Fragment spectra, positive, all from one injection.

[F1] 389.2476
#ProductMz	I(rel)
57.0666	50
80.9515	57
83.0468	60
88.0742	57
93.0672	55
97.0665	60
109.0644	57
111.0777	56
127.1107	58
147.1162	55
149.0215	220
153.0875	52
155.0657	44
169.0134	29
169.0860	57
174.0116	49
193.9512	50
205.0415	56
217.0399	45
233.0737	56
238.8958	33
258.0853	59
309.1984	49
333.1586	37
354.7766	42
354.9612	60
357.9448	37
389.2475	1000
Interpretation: By mass alone: 147.1162 C11H15+, 109.0644 C7H9O+, 88.0742 C4H10NO+. No formula scored well. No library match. Elutes at 1414 s.

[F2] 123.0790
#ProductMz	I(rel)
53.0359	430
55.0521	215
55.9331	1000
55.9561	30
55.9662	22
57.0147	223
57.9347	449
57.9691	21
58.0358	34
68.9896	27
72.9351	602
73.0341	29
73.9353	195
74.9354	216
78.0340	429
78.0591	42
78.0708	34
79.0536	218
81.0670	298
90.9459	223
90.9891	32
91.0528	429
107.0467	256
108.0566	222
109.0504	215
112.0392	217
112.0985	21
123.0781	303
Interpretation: Best ion formula, uncertain: C8H11O+. Some main peaks are unassigned, so the spectrum may be mixed. Elutes at 1421 s.

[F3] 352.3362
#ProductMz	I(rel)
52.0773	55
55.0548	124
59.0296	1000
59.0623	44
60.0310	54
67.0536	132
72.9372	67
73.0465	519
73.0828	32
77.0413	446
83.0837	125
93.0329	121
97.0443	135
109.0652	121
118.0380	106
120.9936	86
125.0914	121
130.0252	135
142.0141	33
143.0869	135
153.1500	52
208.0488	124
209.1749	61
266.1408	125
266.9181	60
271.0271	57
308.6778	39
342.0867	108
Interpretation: By mass alone: 67.0536 C5H7+, 55.0548 C4H7+. No formula scored well. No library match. Elutes at 1416 s.

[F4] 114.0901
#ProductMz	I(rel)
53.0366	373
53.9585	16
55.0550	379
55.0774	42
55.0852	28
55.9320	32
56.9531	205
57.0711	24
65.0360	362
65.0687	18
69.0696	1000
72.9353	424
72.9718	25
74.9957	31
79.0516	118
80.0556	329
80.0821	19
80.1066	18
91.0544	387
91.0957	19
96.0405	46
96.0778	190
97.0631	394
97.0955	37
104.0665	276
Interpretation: Composition C6H12NO+; not identified further. Some main peaks are unassigned, so the spectrum may be mixed. Elutes at 1420 s.

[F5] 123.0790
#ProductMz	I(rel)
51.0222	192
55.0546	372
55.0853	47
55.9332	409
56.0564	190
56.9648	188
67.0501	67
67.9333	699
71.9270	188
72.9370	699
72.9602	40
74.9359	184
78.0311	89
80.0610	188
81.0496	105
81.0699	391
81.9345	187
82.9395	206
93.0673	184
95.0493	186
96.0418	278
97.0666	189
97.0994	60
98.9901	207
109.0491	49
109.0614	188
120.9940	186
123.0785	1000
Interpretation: Best ion formula, uncertain: C8H11O+. Some main peaks are unassigned, so the spectrum may be mixed. Elutes at 1425 s.

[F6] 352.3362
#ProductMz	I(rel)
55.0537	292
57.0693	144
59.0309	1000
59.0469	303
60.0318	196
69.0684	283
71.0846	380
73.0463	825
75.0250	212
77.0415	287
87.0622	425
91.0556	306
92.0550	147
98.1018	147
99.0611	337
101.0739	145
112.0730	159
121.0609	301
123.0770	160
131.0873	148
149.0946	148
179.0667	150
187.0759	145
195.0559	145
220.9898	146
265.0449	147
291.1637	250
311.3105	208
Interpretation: By mass alone: 71.0846 C5H11+, 69.0684 C5H9+, 57.0693 C4H9+, 55.0537 C4H7+. No formula scored well. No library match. Elutes at 1416 s.

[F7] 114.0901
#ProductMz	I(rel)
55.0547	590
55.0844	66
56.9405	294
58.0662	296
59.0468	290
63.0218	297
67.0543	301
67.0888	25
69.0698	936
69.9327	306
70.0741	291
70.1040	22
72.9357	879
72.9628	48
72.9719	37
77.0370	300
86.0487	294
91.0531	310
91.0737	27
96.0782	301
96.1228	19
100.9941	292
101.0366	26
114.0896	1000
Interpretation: Best ion formula, uncertain: C6H12NO+. Some main peaks are unassigned, so the spectrum may be mixed. Elutes at 1429 s.

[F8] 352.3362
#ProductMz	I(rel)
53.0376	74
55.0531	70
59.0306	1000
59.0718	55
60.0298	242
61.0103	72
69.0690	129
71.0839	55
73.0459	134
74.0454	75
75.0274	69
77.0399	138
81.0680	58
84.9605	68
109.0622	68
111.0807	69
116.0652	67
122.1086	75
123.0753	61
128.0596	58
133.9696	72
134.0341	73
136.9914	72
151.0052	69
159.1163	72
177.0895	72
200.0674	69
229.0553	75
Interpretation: By mass alone: 71.0839 C5H11+, 69.0690 C5H9+, 55.0531 C4H7+, 53.0376 C4H5+. No formula scored well. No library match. Elutes at 1427 s.

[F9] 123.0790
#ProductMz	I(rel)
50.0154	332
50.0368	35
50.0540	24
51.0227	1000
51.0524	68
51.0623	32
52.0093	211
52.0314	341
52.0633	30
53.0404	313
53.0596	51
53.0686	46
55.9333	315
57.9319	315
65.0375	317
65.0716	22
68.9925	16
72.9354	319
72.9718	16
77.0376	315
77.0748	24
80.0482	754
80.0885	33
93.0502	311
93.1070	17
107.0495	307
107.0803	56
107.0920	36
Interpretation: C8H11O+; most likely C8H10O as [M+H]+. No structure assigned. Elutes at 1421 s.

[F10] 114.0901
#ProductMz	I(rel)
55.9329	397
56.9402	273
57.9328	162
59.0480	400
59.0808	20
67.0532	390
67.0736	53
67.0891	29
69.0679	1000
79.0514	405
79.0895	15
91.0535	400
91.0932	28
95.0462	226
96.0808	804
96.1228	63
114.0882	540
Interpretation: Losses from the precursor: CH3NO to 69.0679. By mass alone: 96.0808 C6H10N+, 67.0532 C5H7+, 59.0480 C3H7O+. No formula scored well. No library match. Elutes at 1424 s.

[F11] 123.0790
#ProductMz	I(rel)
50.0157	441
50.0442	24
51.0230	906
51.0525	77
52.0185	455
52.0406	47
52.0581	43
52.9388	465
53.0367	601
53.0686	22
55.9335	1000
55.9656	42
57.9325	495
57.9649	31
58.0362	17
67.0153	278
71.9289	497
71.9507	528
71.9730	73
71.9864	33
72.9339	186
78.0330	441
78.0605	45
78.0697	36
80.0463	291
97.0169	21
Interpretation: Best ion formula, uncertain: C8H11O+. Some main peaks are unassigned, so the spectrum may be mixed. Elutes at 1426 s.

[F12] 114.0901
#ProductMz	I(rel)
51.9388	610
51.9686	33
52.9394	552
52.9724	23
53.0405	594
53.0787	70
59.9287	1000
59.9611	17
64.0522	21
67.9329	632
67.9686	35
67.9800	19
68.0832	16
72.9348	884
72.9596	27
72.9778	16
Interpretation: Composition C6H12NO+; not identified further. This scan alone may not settle the call. Some main peaks are unassigned, so the spectrum may be mixed. Elutes at 1413 s.

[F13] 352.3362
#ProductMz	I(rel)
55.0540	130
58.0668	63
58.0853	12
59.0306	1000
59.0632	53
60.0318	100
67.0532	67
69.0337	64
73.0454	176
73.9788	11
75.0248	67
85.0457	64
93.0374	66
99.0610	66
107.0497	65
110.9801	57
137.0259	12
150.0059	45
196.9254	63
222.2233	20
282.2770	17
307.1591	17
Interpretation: By mass alone: 69.0337 C4H5O+, 67.0532 C5H7+, 55.0540 C4H7+. No formula scored well. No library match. Elutes at 1411 s.

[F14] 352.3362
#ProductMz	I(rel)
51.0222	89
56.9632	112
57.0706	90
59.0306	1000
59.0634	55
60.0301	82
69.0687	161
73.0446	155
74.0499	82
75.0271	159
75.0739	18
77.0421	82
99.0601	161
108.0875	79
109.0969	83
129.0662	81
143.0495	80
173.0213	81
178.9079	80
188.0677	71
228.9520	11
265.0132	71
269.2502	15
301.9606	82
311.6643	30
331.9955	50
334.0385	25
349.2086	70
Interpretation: By mass alone: 69.0687 C5H9+, 51.0222 C4H3+. No formula scored well. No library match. Elutes at 1419 s.

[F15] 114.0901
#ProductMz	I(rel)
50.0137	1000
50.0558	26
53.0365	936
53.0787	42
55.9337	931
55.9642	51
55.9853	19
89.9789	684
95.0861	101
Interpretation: Composition C6H12NO+; not identified further. Some main peaks are unassigned, so the spectrum may be mixed. Elutes at 1424 s.

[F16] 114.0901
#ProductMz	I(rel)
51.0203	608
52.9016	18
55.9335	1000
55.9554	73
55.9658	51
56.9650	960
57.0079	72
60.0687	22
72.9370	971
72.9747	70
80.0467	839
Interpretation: Composition C6H12NO+; not identified further. This scan alone may not settle the call. Some main peaks are unassigned, so the spectrum may be mixed. Elutes at 1420 s.

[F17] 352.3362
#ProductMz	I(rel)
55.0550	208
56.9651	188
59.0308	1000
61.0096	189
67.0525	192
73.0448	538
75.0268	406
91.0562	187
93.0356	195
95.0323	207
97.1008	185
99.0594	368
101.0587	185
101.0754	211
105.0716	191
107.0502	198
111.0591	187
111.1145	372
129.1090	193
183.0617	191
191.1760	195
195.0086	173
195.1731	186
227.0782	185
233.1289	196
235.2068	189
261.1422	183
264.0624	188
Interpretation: By mass alone: 97.1008 C7H13+. No formula scored well. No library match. Elutes at 1419 s.

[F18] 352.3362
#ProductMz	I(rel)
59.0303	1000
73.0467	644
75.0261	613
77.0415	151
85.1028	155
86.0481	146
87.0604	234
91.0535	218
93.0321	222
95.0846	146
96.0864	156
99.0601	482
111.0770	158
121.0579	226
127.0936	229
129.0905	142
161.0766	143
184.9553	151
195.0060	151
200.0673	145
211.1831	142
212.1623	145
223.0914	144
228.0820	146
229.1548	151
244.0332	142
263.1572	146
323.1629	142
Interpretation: By mass alone: 129.0905 C7H13O2+, 95.0846 C7H11+, 91.0535 C7H7+. No formula scored well. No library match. Elutes at 1426 s.

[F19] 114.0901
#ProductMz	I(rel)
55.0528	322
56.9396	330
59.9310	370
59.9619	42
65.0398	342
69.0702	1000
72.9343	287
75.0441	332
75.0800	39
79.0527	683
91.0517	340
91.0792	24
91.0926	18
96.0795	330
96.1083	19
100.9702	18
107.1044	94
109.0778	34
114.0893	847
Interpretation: C6H12NO+; most likely C6H11NO as [M+H]+. No structure assigned. (p = 0.82). Elutes at 1413 s.
Chance of each structure: 11% Caprolactam, OC1=NCCCCC1 as [M+H]+ | 5% 3-methylpent-3-enamide, CC=C(C)CC(N)=O as [M+H]+ | 4% Aminocaproic acid, NCCCCCC(=O)O as [M+H-H2O]+ | 80% not listed
Assigned peaks: 114.0893: C6H12NO+ (precursor) | 96.0795: C6H10N+ (loss of H2O) | 79.0527: C6H7+ (loss of H2O + NH3) | 69.0702: C5H9+ (loss of CH3NO) | 55.0528: C4H7+ (loss of C2H5NO)

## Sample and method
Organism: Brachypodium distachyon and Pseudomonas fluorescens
Mass spectrometer: 6520 Quadrupole Time-of-Flight LC/MS
Study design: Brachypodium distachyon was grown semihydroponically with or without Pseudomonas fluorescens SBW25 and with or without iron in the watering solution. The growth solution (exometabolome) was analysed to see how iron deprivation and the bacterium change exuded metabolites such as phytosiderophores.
Strain: Bd21 and SBW25
Material: plant growth solution
Dataset: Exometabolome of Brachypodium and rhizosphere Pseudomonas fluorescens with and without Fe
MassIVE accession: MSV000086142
